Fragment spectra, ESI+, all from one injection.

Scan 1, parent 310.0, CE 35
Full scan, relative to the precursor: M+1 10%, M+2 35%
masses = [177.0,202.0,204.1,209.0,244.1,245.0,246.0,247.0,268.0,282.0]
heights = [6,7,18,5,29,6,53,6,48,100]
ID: Reads as inorganic or metal-containing ion. This scan alone may not settle the call. RT = 3309 s

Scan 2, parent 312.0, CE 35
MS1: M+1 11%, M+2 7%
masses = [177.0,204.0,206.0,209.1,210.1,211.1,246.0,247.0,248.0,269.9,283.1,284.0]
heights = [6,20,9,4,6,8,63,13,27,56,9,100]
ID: Reads as inorganic or metal-containing ion. This scan alone may not settle the call. RT = 3310 s

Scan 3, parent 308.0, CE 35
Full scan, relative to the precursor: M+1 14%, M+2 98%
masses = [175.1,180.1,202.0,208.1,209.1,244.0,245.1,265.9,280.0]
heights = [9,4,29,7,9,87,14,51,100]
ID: Reads as inorganic or metal-containing ion. This scan alone may not settle the call. RT = 3310 s

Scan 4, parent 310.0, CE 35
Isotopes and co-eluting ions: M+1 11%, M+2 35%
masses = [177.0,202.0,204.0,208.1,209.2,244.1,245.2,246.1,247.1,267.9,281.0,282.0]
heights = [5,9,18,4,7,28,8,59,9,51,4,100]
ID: Reads as inorganic or metal-containing ion. This scan alone may not settle the call. RT = 3311 s

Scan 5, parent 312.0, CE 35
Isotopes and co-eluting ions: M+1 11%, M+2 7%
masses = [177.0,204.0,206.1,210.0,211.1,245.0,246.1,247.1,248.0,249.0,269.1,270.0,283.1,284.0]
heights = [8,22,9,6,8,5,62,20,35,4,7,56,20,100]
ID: Reads as inorganic or metal-containing ion. This scan alone may not settle the call. RT = 3311 s

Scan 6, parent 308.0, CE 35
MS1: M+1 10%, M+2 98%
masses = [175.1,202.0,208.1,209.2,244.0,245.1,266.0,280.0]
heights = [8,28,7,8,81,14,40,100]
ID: Reads as inorganic or metal-containing ion. This scan alone may not settle the call. RT = 3312 s

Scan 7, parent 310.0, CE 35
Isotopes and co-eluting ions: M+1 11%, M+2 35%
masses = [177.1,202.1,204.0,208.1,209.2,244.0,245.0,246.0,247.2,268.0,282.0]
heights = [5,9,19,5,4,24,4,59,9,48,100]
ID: Reads as inorganic or metal-containing ion. This scan alone may not settle the call. RT = 3312 s

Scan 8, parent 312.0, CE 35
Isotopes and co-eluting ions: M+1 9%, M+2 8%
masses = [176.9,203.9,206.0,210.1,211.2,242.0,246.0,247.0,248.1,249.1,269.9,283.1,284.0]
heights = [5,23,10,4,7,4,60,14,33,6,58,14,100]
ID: Reads as inorganic or metal-containing ion. This scan alone may not settle the call. RT = 3313 s

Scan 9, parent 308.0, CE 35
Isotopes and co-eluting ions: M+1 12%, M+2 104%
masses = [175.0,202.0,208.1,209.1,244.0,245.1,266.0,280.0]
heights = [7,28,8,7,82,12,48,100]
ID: Reads as inorganic or metal-containing ion. This scan alone may not settle the call. RT = 3313 s

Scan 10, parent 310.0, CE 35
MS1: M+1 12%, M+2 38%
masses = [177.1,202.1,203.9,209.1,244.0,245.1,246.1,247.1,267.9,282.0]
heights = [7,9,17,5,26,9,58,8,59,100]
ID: Reads as inorganic or metal-containing ion. This scan alone may not settle the call. RT = 3314 s

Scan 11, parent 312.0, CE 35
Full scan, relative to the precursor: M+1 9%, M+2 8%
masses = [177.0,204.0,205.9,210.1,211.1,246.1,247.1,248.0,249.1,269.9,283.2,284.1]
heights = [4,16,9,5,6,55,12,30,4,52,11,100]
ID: Reads as inorganic or metal-containing ion. This scan alone may not settle the call. RT = 3314 s

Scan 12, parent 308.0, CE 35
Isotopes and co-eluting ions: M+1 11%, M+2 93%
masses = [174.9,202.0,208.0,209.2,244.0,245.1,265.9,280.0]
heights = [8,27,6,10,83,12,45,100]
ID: Reads as inorganic or metal-containing ion. This scan alone may not settle the call. RT = 3315 s

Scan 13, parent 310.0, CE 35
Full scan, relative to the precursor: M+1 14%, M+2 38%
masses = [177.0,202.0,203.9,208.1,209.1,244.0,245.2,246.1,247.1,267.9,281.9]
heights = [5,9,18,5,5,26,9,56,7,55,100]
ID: Reads as inorganic or metal-containing ion. This scan alone may not settle the call. RT = 3315 s

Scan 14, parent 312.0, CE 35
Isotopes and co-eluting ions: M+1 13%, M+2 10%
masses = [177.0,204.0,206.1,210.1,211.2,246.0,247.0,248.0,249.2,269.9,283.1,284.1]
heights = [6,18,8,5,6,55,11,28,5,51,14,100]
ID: Reads as inorganic or metal-containing ion. This scan alone may not settle the call. RT = 3315 s

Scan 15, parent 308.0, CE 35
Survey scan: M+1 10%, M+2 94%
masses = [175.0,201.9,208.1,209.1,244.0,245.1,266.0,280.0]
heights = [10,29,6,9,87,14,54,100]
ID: Reads as inorganic or metal-containing ion. This scan alone may not settle the call. RT = 3316 s

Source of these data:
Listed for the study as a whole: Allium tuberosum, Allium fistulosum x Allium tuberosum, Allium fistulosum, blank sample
Acquired on: LTQ-FT (Thermo Fisher Scientific)
Sample: tissue: leaf; cultivar: Kinumidori; organism: Allium tuberosum
Title: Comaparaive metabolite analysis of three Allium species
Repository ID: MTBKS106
